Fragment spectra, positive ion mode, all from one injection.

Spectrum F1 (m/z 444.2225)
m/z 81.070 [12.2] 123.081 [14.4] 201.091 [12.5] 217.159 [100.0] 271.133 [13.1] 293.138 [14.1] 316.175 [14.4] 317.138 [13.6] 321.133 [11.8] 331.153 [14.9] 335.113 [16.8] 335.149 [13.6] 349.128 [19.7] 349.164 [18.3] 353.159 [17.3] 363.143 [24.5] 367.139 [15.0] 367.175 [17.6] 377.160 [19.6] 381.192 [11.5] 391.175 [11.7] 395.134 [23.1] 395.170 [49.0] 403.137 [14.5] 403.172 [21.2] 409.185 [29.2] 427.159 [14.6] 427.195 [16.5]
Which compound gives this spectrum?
Likely formula C21H30O9 ([M+NH4]+, ion C21H34NO9+). Estimated probability 0.84. Retention time: 459 s.
Assigned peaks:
395.170 = C20H27O8+ (loss of CH7NO)
391.175 = C21H27O7+ (loss of 2 H2O + NH3)
381.192 = C20H29O7+ (loss of CH5NO2)
377.160 = C20H25O7+ (loss of CH9NO2)
367.175 = C19H27O7+ (loss of C2H7NO2)
367.139 = C18H23O8+ (loss of C3H11NO)
353.159 = C18H25O7+ (loss of C3H9NO2)
349.164 = C19H25O6+ (loss of C2H9NO3)
349.128 = C18H21O7+ (loss of C3H13NO2)
335.149 = C18H23O6+
316.175 = C15H26NO6+
217.159 = C15H21O+
201.091 = C13H13O2+
123.081 = C8H11O+
81.070 = C6H9+

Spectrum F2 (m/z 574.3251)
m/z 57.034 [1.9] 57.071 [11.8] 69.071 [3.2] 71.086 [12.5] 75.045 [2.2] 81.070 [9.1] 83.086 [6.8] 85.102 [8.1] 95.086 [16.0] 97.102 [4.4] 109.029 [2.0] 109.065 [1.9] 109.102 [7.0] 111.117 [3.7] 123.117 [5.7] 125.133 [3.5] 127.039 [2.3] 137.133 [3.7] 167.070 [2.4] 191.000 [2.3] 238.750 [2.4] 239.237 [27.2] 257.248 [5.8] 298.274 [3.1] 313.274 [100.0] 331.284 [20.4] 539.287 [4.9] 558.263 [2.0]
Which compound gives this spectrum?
A weak lead: SQMG 16:0, C25H48O11S, [M+NH4]+. Estimated probability 0.58. Retention time: 481 s.
Assigned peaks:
331.284 = C19H39O4+
313.274 = C19H37O3+
257.248 = C16H33O2+
239.237 = C16H31O+
123.117 = C9H15+
109.102 = C8H13+
97.102 = C7H13+
95.086 = C7H11+
85.102 = C6H13+
83.086 = C6H11+
81.070 = C6H9+
71.086 = C5H11+
57.071 = C4H9+

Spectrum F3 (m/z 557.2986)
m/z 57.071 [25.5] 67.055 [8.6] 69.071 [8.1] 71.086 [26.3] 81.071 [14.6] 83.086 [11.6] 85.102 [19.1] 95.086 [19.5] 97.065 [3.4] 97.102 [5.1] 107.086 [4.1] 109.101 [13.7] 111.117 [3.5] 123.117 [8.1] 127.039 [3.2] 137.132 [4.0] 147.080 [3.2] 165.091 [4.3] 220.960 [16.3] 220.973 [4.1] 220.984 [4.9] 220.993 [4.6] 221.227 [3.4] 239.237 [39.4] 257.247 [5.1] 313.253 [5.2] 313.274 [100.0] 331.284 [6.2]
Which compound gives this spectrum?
Probably SQMG 16:0, C25H48O11S, as [M+H]+. Estimated probability 0.71. Retention time: 454 s.
Assigned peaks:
331.284 = C19H39O4+
313.274 = C19H37O3+
313.253 = C22H33O+
257.247 = C16H33O2+
239.237 = C16H31O+
220.993 = C6H5O9+
220.960 = C2H5O10S+
165.091 = C10H13O2+
123.117 = C9H15+
109.101 = C8H13+
107.086 = C8H11+
97.102 = C7H13+
95.086 = C7H11+
85.102 = C6H13+
83.086 = C6H11+
81.071 = C6H9+
71.086 = C5H11+
69.071 = C5H9+
67.055 = C5H7+
57.071 = C4H9+

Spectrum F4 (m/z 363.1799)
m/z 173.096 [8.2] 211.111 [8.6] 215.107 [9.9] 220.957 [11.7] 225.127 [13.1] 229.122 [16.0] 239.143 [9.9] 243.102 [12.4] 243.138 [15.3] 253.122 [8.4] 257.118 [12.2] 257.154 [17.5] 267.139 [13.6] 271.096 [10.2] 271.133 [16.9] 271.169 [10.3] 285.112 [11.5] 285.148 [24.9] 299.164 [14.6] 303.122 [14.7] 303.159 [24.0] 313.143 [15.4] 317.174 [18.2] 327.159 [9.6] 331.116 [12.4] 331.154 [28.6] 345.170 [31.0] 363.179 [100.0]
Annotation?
Likely formula C20H26O6 ([M+H]+, ion C20H27O6+). Estimated probability 0.88. Retention time: 471 s.
Assigned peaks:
363.179 = C20H27O6+ precursor
345.170 = C20H25O5+ (loss of H2O)
327.159 = C20H23O4+ (loss of 2 H2O)
317.174 = C19H25O4+ (loss of CH2O2)
299.164 = C19H23O3+ (loss of CH2O2 + H2O)
285.148 = C18H21O3+ (loss of C2H6O3)
285.112 = C17H17O4+ (loss of C3H10O2)
271.169 = C18H23O2+ (loss of C2H4O4)
271.133 = C17H19O3+ (loss of C3H8O3)
267.139 = C18H19O2+ (loss of C2H8O4)
257.154 = C17H21O2+
257.118 = C16H17O3+
253.122 = C17H17O2+
243.138 = C16H19O2+
243.102 = C15H15O3+
239.143 = C17H19O+
229.122 = C15H17O2+
225.127 = C16H17O+
215.107 = C14H15O2+
211.111 = C15H15O+
173.096 = C12H13O+

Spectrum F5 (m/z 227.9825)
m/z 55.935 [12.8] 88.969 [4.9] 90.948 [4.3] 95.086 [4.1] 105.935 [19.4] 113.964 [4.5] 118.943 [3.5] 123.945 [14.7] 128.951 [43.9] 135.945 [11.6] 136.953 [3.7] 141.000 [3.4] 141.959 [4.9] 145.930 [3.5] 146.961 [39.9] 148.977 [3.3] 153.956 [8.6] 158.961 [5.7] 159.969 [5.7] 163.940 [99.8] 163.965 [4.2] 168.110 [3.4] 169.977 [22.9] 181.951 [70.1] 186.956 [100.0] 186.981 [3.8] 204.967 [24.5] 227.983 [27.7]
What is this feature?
Likely inorganic or metal-containing ion. Estimated probability 0.80. Retention time: 474 s.

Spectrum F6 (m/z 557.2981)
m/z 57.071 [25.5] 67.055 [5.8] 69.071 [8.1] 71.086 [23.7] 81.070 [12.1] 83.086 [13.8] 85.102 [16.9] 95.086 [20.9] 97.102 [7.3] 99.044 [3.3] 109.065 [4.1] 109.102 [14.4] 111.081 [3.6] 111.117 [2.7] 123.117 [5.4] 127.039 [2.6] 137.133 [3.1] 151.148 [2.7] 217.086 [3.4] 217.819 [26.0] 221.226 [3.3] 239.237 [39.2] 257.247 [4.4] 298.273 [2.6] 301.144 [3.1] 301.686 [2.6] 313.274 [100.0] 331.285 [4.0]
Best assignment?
Probably SQMG 16:0, C25H48O11S, as [M+H]+. Estimated probability 0.72. Retention time: 476 s.
Assigned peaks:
331.285 = C19H39O4+
313.274 = C19H37O3+
257.247 = C16H33O2+
239.237 = C16H31O+
123.117 = C9H15+
109.102 = C8H13+
109.065 = C7H9O+
97.102 = C7H13+
95.086 = C7H11+
85.102 = C6H13+
83.086 = C6H11+
81.070 = C6H9+
71.086 = C5H11+
69.071 = C5H9+
67.055 = C5H7+
57.071 = C4H9+

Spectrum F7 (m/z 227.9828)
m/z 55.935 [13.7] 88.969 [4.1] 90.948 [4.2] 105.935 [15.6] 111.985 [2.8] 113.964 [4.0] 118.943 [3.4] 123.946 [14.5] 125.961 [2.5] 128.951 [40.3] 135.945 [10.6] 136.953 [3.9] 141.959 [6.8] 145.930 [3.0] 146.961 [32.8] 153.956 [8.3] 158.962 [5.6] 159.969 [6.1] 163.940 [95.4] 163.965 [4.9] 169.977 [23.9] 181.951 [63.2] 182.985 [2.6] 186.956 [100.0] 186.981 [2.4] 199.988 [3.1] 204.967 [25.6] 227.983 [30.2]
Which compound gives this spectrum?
Likely inorganic or metal-containing ion. Estimated probability 0.80. Retention time: 483 s.

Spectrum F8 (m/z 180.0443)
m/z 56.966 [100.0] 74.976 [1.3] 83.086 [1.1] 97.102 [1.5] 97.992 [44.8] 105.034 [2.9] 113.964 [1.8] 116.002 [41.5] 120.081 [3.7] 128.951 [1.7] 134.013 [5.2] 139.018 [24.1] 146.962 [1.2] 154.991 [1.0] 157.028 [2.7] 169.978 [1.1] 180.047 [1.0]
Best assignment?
Probably not a sample metabolite as such: calcium adduct ion, CaC6H10N3O+. Estimated probability 0.90. Retention time: 479 s.

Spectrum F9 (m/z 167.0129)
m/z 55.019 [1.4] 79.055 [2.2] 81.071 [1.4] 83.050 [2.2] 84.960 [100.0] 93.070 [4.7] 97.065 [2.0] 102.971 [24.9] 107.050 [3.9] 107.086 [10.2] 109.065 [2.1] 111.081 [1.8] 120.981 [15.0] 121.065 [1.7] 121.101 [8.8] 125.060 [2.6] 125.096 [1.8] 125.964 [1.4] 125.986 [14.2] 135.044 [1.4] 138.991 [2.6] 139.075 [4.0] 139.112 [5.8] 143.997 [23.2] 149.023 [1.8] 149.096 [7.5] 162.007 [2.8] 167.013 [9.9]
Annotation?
Likely inorganic or metal-containing ion. Estimated probability 0.80. Retention time: 483 s.

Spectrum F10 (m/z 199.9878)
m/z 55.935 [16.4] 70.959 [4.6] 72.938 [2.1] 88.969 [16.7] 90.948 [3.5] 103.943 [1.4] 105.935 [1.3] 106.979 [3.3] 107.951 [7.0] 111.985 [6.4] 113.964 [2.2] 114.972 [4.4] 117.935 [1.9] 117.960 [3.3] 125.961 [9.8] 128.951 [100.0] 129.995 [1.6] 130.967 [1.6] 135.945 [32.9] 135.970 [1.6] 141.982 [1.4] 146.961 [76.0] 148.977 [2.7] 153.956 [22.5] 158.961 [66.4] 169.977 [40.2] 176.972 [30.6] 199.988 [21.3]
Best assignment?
Likely inorganic or metal-containing ion. Estimated probability 0.80. Retention time: 476 s.

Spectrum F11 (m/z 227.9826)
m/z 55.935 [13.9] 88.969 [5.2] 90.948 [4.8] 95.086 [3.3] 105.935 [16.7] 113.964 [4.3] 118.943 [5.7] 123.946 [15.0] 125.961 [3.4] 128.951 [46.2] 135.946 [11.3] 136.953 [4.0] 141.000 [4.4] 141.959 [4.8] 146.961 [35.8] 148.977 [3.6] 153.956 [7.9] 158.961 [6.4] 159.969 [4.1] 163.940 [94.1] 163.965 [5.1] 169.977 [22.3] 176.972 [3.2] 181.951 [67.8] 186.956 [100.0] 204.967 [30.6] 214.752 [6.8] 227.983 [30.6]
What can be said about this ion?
Likely inorganic or metal-containing ion. Estimated probability 0.80. Retention time: 461 s.

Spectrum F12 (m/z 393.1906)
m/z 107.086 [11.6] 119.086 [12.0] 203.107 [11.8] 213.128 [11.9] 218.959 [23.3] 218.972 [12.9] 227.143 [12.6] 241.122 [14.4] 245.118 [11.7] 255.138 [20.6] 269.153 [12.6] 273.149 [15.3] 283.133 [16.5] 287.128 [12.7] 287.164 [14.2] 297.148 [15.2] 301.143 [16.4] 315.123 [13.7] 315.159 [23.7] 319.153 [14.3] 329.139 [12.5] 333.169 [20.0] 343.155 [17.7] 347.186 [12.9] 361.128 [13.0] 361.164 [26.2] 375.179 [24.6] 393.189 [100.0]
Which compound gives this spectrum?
Likely formula C21H28O7 ([M+H]+, ion C21H29O7+). Estimated probability 0.86. Retention time: 486 s.
Assigned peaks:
393.189 = C21H29O7+ precursor
361.164 = C20H25O6+ (loss of CH4O)
347.186 = C20H27O5+ (loss of CH2O2)
343.155 = C20H23O5+ (loss of CH6O2)
329.139 = C19H21O5+ (loss of C2H8O2)
315.159 = C19H23O4+ (loss of C2H6O3)
315.123 = C18H19O5+ (loss of C3H10O2)
297.148 = C19H21O3+ (loss of C2H8O4)
287.164 = C18H23O3+
287.128 = C17H19O4+
283.133 = C18H19O3+
273.149 = C17H21O3+
269.153 = C18H21O2+
255.138 = C17H19O2+
245.118 = C15H17O3+
241.122 = C16H17O2+
227.143 = C16H19O+
213.128 = C15H17O+
203.107 = C13H15O2+
119.086 = C9H11+
107.086 = C8H11+

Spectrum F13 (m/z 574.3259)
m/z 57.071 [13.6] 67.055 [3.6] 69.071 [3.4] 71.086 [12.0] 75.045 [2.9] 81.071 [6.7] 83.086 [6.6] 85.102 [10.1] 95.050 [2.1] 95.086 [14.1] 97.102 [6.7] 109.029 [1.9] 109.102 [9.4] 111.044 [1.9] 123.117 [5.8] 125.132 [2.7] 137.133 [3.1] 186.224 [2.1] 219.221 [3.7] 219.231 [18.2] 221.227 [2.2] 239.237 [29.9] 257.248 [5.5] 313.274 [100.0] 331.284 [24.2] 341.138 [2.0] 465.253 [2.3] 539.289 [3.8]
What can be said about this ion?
A weak lead: SQMG 16:0, C25H48O11S, [M+NH4]+. Estimated probability 0.58. Retention time: 487 s.
Assigned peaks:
331.284 = C19H39O4+
313.274 = C19H37O3+
257.248 = C16H33O2+
239.237 = C16H31O+
123.117 = C9H15+
109.102 = C8H13+
97.102 = C7H13+
95.086 = C7H11+
85.102 = C6H13+
83.086 = C6H11+
81.071 = C6H9+
71.086 = C5H11+
57.071 = C4H9+

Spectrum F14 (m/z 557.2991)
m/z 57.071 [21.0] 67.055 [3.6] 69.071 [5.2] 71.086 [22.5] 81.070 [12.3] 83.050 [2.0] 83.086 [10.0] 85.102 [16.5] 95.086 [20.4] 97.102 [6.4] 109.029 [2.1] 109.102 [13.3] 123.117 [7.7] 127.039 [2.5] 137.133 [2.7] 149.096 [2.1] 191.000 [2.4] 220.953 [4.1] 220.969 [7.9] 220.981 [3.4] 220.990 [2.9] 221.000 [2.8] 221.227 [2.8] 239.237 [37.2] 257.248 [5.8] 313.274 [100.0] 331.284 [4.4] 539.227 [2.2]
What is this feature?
Probably SQMG 16:0, C25H48O11S, as [M+H]+. Estimated probability 0.72. Retention time: 483 s.
Assigned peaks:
313.274 = C19H37O3+
257.248 = C16H33O2+
239.237 = C16H31O+
123.117 = C9H15+
109.102 = C8H13+
97.102 = C7H13+
95.086 = C7H11+
85.102 = C6H13+
83.086 = C6H11+
81.070 = C6H9+
71.086 = C5H11+
69.071 = C5H9+
57.071 = C4H9+

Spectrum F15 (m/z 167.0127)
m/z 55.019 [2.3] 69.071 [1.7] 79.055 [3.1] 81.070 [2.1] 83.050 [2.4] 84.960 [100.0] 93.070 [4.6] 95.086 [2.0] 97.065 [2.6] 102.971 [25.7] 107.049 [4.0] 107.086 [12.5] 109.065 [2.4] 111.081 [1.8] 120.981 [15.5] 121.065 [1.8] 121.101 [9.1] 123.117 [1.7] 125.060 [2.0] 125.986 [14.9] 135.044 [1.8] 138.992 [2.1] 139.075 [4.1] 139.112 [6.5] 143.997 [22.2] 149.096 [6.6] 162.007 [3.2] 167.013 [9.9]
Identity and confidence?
Likely inorganic or metal-containing ion. Estimated probability 0.80. Retention time: 475 s.

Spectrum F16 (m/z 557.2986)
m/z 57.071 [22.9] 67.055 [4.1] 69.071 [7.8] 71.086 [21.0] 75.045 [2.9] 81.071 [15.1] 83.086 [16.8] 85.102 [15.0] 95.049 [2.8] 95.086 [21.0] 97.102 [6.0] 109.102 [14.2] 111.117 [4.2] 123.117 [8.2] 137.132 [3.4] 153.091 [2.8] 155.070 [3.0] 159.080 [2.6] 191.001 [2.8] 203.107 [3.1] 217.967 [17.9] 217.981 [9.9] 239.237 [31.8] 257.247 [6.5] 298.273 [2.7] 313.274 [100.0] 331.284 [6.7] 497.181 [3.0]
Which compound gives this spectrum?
Probably SQMG 16:0, C25H48O11S, as [M+H]+. Estimated probability 0.72. Retention time: 461 s.
Assigned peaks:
313.274 = C19H37O3+
239.237 = C16H31O+
123.117 = C9H15+
111.117 = C8H15+
109.102 = C8H13+
97.102 = C7H13+
95.086 = C7H11+
85.102 = C6H13+
83.086 = C6H11+
81.071 = C6H9+
71.086 = C5H11+
69.071 = C5H9+
67.055 = C5H7+
57.071 = C4H9+

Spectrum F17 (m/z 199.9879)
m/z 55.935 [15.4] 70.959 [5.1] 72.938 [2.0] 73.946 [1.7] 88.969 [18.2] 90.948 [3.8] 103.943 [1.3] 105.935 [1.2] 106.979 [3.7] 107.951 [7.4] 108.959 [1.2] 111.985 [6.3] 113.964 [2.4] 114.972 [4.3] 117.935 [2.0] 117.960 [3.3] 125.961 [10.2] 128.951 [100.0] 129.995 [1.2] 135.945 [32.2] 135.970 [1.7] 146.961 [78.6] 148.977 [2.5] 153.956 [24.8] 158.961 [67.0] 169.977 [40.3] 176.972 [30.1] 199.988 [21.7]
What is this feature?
Likely inorganic or metal-containing ion. Estimated probability 0.80. Retention time: 463 s.

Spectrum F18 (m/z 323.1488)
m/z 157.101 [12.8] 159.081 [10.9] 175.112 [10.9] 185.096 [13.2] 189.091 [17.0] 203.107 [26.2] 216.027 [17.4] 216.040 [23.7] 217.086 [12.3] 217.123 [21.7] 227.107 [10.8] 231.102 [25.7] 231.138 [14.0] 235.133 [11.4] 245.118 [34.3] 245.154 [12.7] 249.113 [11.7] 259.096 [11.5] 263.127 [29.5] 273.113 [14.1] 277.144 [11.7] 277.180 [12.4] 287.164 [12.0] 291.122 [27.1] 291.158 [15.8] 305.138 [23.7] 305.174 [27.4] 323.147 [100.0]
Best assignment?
Losses from the precursor: H2O to 305.138, CH2O2 to 277.144, C2H4O2 to 263.127. Small ions: 157.101 C12H13+. Formula: undetermined. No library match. Retention time: 456 s.

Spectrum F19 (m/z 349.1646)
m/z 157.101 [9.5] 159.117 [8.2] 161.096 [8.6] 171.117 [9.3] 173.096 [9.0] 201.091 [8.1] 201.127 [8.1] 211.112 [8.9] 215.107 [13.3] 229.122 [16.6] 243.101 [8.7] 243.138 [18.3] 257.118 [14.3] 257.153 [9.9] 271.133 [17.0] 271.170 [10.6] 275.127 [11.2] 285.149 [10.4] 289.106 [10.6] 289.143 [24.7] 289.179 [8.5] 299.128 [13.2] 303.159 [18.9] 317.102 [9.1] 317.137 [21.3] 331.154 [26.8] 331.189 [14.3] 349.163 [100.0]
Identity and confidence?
Losses from the precursor: H2O to 331.154, C2H4O2 to 289.143, CH2O2 + H2O to 285.149. Small ions: 173.096 C12H13O+, 171.117 C13H15+, 157.101 C12H13+. Formula: undetermined. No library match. Retention time: 469 s.

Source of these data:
Source given for the study: environmental samples
Extract: PPL solid-phase extraction
Material: algae extract 15% in marine DOM
Method: laboratory 8
Dataset: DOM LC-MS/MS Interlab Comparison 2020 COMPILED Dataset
